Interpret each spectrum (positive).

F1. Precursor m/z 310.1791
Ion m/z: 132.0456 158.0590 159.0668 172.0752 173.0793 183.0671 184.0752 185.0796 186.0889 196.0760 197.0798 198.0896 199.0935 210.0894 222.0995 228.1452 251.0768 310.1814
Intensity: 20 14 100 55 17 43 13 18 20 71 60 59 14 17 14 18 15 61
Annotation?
Ion formula probably C20H24NO2+. (p = 0.57). It comes off at 5.8 min.
Fragment ions: m/z 310.1814 C20H24NO2+ precursor; m/z 196.0760 C13H10NO+; m/z 184.0752 C12H10NO+; m/z 172.0752 C11H10NO+; m/z 158.0590 C10H8NO+; m/z 132.0456 C8H6NO+

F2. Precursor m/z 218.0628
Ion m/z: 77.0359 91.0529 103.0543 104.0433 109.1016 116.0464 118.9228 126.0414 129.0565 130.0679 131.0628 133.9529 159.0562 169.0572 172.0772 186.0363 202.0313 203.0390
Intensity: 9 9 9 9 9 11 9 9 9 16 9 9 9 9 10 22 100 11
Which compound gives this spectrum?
Ion formula probably C12H12NOS+. (p = 0.58). It comes off at 3.8 min.
Fragment ions: m/z 202.0313 C11H8NOS+ (CH4 lost); m/z 186.0363 C11H8NS+ (CH4O lost); m/z 172.0772 C11H10NO+ (CH2S lost); m/z 103.0543 C8H7+; m/z 91.0529 C7H7+

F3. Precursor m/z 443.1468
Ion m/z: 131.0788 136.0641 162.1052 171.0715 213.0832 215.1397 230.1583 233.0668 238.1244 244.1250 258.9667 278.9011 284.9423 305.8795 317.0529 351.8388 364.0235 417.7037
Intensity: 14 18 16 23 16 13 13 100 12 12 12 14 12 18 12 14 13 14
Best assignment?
Ion formula probably C26H20N4NaO2+. This ion alone may not settle the call. It comes off at 2.7 min.

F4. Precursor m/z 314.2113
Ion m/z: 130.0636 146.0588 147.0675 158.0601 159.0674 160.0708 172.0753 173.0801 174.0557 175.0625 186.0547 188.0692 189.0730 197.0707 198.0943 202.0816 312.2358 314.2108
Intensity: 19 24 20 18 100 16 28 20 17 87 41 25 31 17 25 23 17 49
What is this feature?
Likely formula C20H27NO2 ([M+H]+, ion C20H28NO2+). Likely class: Quinolines and derivatives. (p = 0.78). It comes off at 7.2 min.
Chance of each structure for C20H27NO2 [M+H]+: 1-hydroxy-2-[(Z)-undec-4-enyl]quinolin-4-one, CCCCCCC=CCCCc1cc(=O)c2ccccc2n1O: 0.18; 2-((Z)-undec-4'-enyl)-4-hydroxyquinoline N-oxide, CCCCCCC=CCCCc1cc(O)c2ccccc2[n+]1[O-]: 0.10; 1-methoxy-3-methyl-2-[(E)-non-2-enyl]quinolin-4-one, CCCCCCC=CCc1c(C)c(=O)c2ccccc2n1OC: 0.07; none of these: 0.65
Fragment ions: m/z 314.2108 C20H28NO2+ precursor; m/z 188.0692 C11H10NO2+; m/z 186.0547 C11H8NO2+; m/z 174.0557 C10H8NO2+; m/z 172.0753 C11H10NO+; m/z 158.0601 C10H8NO+; m/z 146.0588 C9H8NO+

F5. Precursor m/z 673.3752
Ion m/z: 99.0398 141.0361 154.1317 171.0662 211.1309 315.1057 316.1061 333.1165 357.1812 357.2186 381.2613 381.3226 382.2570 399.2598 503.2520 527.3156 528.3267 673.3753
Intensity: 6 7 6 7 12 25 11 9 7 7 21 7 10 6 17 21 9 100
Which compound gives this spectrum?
Ion formula probably C32H58NaO13+. (p = 0.57). It comes off at 6.8 min.
Chance of each structure for C32H58O13 [M+Na]+: Rha-Rha-C10-C10, CCCCCCCC(CC(=O)O)OC(=O)CC(CCCCCCC)OC1OC(C)C(O)C(O)C1OC1OC(C)C(O)C(O)C1O: 0.38; CCCCCCCC(CC(=O)O)OC(=O)CC(CCCCCCC)OC1OC(C)C(O)C(OC2OC(C)C(O)C(O)C2O)C1O: 0.05; none of these: 0.57
Fragment ions: m/z 673.3753 C32H58NaO13+ precursor; m/z 527.3156 C26H48NaO9+; m/z 503.2520 C24H39O11+; m/z 399.2598 C18H39O9+; m/z 211.1309 C10H20NaO3+; m/z 171.0662 C8H11O4+

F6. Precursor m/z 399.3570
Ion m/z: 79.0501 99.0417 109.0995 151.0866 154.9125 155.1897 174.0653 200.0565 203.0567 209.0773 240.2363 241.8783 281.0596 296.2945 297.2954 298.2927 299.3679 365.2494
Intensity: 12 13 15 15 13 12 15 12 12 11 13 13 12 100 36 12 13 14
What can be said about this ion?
Ion formula probably C23H47N2O3+. Some main peaks are unassigned, so the spectrum may be mixed. It comes off at 6.7 min.

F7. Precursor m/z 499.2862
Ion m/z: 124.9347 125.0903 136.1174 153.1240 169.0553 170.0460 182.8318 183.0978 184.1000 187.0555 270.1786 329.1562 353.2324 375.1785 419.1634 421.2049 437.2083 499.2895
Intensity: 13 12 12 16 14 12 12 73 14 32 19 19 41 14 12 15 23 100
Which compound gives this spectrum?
Composition C24H44NaO9+; not identified further. This scan alone may not settle the call. It comes off at 6.7 min.

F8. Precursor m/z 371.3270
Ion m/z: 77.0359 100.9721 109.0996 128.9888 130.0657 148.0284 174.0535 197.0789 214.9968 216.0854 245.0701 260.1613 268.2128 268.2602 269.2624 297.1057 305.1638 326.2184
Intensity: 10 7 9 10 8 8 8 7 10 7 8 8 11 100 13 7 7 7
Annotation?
Composition C21H43N2O3+; not identified further. This scan alone may not settle the call. Some main peaks are unassigned, so the spectrum may be mixed. It comes off at 6.0 min.

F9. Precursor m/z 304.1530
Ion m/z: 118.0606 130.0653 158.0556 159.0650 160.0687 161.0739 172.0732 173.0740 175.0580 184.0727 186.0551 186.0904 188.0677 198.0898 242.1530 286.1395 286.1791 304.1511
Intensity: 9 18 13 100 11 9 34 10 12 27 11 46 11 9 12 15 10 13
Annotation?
Ion formula probably C17H22NO4+. (p = 0.87). It comes off at 4.4 min.
Fragment ions: m/z 304.1511 C17H22NO4+ precursor; m/z 242.1530 C16H20NO+ (CH2O3 lost); m/z 198.0898 C13H12NO+; m/z 186.0904 C12H12NO+; m/z 186.0551 C11H8NO2+; m/z 159.0650 C7H11O4+; m/z 130.0653 C9H8N+

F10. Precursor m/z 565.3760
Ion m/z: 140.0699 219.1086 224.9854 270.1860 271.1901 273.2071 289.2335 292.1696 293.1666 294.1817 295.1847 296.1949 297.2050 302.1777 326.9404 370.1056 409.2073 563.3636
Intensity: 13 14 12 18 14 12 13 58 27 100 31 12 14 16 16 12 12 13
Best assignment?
Ion formula probably C36H50N2NaO2+. This ion alone may not settle the call. (p = 0.83). It comes off at 6.3 min.
Fragment ions: m/z 294.1817 C18H25NNaO+; m/z 293.1666 C19H21N2O+; m/z 270.1860 C18H24NO+; m/z 219.1086 C10H16N2NaO2+; m/z 140.0699 C7H10NO2+

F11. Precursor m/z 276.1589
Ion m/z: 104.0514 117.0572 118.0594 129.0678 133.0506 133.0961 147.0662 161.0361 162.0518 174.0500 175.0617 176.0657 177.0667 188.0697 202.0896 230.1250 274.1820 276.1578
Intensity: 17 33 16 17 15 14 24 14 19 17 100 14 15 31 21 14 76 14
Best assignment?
Likely formula C16H21NO3 ([M+H]+, ion C16H22NO3+). Some main peaks are unassigned, so the spectrum may be mixed. It comes off at 7.2 min.

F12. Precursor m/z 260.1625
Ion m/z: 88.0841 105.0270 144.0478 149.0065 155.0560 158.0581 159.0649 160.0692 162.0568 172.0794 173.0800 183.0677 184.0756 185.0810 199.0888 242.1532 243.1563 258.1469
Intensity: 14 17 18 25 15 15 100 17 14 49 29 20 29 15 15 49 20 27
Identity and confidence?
Composition C16H22NO2+; not identified further. This scan alone may not settle the call. Some main peaks are unassigned, so the spectrum may be mixed. It comes off at 4.4 min.

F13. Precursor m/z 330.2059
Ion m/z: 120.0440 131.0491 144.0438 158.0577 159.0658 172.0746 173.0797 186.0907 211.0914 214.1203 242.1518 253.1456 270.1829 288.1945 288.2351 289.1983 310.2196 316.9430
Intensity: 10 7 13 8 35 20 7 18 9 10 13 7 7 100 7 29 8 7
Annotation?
Ion formula probably C20H28NO3+. (p = 0.59). It comes off at 7.2 min.
Chance of each structure for C20H27NO3 [M+H]+: 9-(4-oxo-1H-quinolin-2-yl)nonyl acetate, CC(=O)OCCCCCCCCCc1cc(=O)c2ccccc2[nH]1: 0.13; none of these: 0.87
Fragment ions: m/z 288.1945 C18H26NO2+ (C2H2O lost); m/z 186.0907 C12H12NO+; m/z 172.0746 C11H10NO+; m/z 144.0438 C9H6NO+; m/z 131.0491 C9H7O+; m/z 120.0440 C7H6NO+

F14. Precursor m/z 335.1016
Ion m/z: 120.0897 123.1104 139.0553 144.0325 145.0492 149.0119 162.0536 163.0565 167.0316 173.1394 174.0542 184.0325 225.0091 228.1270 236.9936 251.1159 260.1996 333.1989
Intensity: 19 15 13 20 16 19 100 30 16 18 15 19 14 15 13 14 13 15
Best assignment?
Ion formula probably C19H15N2O4+. This scan alone may not settle the call. It comes off at 5.8 min.

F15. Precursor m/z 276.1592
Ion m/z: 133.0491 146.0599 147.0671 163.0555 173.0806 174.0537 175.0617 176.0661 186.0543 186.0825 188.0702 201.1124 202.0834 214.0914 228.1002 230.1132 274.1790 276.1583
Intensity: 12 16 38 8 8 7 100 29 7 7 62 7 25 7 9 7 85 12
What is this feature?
Likely formula C16H21NO3 ([M+H]+, ion C16H22NO3+). This scan alone may not settle the call. (p = 0.90). It comes off at 6.5 min.
Fragment ions: m/z 276.1583 C16H22NO3+ precursor; m/z 228.1002 C14H14NO2+ (C2H8O lost); m/z 188.0702 C11H10NO2+ (C5H12O lost); m/z 174.0537 C10H8NO2+; m/z 163.0555 C13H7+; m/z 146.0599 C9H8NO+

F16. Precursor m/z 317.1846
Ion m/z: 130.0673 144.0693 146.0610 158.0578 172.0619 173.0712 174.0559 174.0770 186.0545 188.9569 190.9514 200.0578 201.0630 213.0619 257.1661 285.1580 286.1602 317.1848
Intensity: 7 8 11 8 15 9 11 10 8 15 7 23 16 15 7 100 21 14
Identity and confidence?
[M+H]+ of C18H24N2O3; best candidate, uncertain: Amquinate, CCCc1cc2c(O)c(C(=O)OC)cnc2cc1N(CC)CC. (p = 0.62). It comes off at 5.2 min.
Chance of each structure for C18H24N2O3 [M+H]+: Amquinate, CCCc1cc2c(O)c(C(=O)OC)cnc2cc1N(CC)CC: 0.62; none of these: 0.38
Fragment ions: m/z 317.1848 C18H25N2O3+ precursor; m/z 285.1580 C17H21N2O2+ (CH4O lost); m/z 257.1661 C16H21N2O+ (C2H4O2 lost); m/z 186.0545 C11H8NO2+; m/z 174.0559 C10H8NO2+; m/z 173.0712 C10H9N2O+; m/z 146.0610 C9H8NO+

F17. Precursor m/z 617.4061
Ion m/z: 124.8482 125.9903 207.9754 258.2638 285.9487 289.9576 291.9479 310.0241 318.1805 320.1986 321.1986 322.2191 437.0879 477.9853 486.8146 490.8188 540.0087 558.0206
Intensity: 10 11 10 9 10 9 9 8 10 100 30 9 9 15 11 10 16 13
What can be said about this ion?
Ion formula probably C40H54N2NaO2+. This ion alone may not settle the call. (p = 0.75). It comes off at 6.5 min.
Fragment ions: m/z 322.2191 C22H28NO+; m/z 321.1986 C21H25N2O+; m/z 318.1805 C20H25NNaO+

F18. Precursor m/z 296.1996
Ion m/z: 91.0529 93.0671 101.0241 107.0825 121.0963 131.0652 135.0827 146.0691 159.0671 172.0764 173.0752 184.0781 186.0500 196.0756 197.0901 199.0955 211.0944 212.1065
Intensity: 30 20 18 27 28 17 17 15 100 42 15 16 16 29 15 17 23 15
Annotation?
Composition C20H26NO+; not identified further. This scan alone may not settle the call. Some main peaks are unassigned, so the spectrum may be mixed. It comes off at 6.0 min.

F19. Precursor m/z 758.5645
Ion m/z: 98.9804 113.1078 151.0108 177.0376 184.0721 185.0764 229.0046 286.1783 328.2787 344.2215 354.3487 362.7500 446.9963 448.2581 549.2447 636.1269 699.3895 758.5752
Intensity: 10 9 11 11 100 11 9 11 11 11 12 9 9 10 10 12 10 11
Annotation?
Tentatively the lipid PC 34:2 (C42H80NO8P, [M+H]+). (p = 0.52). It comes off at 7.1 min.
Fragment ions: m/z 758.5752 C42H81NO8P+ precursor; m/z 184.0721 C5H15NO4P+

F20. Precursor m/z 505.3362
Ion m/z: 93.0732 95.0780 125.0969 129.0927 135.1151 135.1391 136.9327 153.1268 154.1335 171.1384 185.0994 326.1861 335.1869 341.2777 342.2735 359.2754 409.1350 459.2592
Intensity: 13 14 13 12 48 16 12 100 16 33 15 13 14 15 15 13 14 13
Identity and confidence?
Tentatively Rha-C10-C10, CCCCCCCC(CC(=O)O)OC(=O)CC(CCCCCCC)OC1OC(C)C(O)C(O)C1O or a related isomer (C26H48O9, [M+H]+). Some main peaks are unassigned, so the spectrum may be mixed. It comes off at 6.9 min.

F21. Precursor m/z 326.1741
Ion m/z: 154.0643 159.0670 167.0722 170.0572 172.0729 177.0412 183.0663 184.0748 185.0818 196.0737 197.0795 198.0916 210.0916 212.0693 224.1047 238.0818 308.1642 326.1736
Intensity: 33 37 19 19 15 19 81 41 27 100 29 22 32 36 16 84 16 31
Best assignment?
Mass differences fit H2O to 308.1642. It comes off at 5.8 min.

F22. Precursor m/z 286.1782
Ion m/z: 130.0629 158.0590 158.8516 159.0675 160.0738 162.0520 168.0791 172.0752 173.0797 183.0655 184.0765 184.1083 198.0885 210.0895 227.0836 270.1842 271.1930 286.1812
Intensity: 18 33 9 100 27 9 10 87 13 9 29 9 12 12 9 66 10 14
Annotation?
Likely formula C18H23NO2 ([M+H]+, ion C18H24NO2+). Likely class: Quinolines and derivatives. (p = 0.79). It comes off at 4.8 min.
Fragment ions: m/z 286.1812 C18H24NO2+ precursor; m/z 184.0765 C12H10NO+; m/z 172.0752 C11H10NO+; m/z 158.0590 C10H8NO+

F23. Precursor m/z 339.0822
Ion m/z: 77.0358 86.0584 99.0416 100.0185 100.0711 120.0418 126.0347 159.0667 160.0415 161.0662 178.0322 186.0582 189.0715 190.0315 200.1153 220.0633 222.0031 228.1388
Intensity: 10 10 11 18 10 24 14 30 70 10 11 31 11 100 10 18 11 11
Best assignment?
Likely Pyochelin Methyl Ester, COC(=O)C1CSC(C2CSC(c3ccccc3O)=N2)N1C or a close isomer (C15H18N2O3S2, [M+H]+). (p = 0.74). It comes off at 6.5 min.
Chance of each structure for C15H18N2O3S2 [M+H]+: Pyochelin Methyl Ester, COC(=O)C1CSC(C2CSC(c3ccccc3O)=N2)N1C: 0.43; Thiazostatin B, CN1C(C2CSC(c3ccccc3O)=N2)SCC1(C)C(=O)O: 0.15; CCN1C(C(=O)O)CSC1C1CSC(c2ccccc2O)=N1: 0.06; none of these: 0.36
Fragment ions: m/z 228.1388 C15H18NO+; m/z 222.0031 C10H8NOS2+; m/z 190.0315 C10H8NOS+; m/z 186.0582 C8H12NO2S+; m/z 178.0322 C9H8NOS+; m/z 160.0415 C6H10NO2S+

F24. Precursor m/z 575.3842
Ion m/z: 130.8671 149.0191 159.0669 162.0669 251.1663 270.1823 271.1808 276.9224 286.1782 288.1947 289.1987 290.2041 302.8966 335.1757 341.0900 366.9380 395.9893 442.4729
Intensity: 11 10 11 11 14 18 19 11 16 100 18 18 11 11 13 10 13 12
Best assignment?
Likely formula C18H25NO2 ([2M+H]+, ion C36H51N2O4+). This ion alone may not settle the call. (p = 0.77). It comes off at 5.2 min.
Fragment ions: m/z 335.1757 C21H23N2O2+; m/z 288.1947 C18H26NO2+; m/z 286.1782 C18H24NO2+; m/z 271.1808 C17H23N2O+

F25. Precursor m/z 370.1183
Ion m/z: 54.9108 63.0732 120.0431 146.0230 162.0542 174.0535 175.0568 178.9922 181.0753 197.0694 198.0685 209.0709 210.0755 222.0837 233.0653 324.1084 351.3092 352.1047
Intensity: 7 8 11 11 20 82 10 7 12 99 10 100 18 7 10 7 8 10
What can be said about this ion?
No annotation. It comes off at 5.2 min.

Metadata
Source given for the study: Homo sapiens
Instrument: maXis
Preparation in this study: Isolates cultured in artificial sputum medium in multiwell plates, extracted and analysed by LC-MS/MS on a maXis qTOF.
Medium: artificial sputum medium
Material: culture
Study: CF Strains ASM Media
